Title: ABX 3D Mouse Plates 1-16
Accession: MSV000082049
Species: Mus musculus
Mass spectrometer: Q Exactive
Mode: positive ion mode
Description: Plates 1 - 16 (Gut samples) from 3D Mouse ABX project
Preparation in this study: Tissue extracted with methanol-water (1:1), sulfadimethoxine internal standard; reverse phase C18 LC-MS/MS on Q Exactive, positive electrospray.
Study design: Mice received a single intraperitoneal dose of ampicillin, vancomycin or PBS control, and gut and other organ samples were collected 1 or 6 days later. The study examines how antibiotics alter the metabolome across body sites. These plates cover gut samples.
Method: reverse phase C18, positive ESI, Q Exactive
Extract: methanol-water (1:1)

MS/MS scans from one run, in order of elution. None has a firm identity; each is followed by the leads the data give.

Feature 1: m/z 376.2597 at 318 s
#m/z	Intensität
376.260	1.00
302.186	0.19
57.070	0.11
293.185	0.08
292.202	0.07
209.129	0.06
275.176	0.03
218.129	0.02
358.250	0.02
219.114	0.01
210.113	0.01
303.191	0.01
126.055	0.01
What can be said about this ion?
Likely CC(C)(C)C(=O)Nc1cc(NC(=O)C(C)(C)C)cc(NC(=O)C(C)(C)C)c1 (C21H33N3O3, [M+H]+). Likely class: Benzene and substituted derivatives. (p = 0.76).
Fragment ions: m/z 57.070 C4H9+ from *C(C)(C)C | m/z 209.129 C11H17N2O2+ (C10H17NO lost) | m/z 210.113 C11H16NO3+ (C10H18N2 lost) | m/z 218.129 C12H16N3O+ (C9H18O2 lost) | m/z 219.114 C12H15N2O2+ (C9H19NO lost) | m/z 275.176 C16H23N2O2+ from *c1cc(NC(=O)C(C)(C)C)cc(NC(=O)C(C)(C)C)c1 | m/z 292.202 C16H26N3O2+ from *Nc1cc(NC(=O)C(C)(C)C)cc(NC(=O)C(C)(C)C)c1 | m/z 302.186 C17H24N3O2+ (C4H10O lost) | m/z 358.250 C21H32N3O2+ (H2O lost) | m/z 376.260 C21H34N3O3+ precursor
Possible structures for C21H33N3O3 [M+H]+ (probability): CC(C)(C)C(=O)Nc1cc(NC(=O)C(C)(C)C)cc(NC(=O)C(C)(C)C)c1 76% | none of these 24%

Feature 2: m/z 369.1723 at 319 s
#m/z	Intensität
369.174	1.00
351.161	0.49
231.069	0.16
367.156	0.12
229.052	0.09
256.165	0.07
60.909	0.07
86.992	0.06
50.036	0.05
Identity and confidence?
Neutral losses: H2O to 351.161. Tentative formulas, best first: C22H26ClN2O+, score 0.76; C21H26N2O2P+, score 0.09. Top candidate: [M+H]+ of C22H25ClN2O. Under C22H26ClN2O+: main product ions: 351.161 C22H24ClN2+, 231.069 C13H12ClN2+, 229.052 C13H10ClN2+.

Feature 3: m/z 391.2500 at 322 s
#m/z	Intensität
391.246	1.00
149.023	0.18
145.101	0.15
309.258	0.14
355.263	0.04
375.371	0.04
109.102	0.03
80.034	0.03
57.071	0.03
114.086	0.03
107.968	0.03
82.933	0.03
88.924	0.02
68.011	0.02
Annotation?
By mass alone: 145.101 C11H13+, 109.102 C8H13+, 57.071 C4H9+.
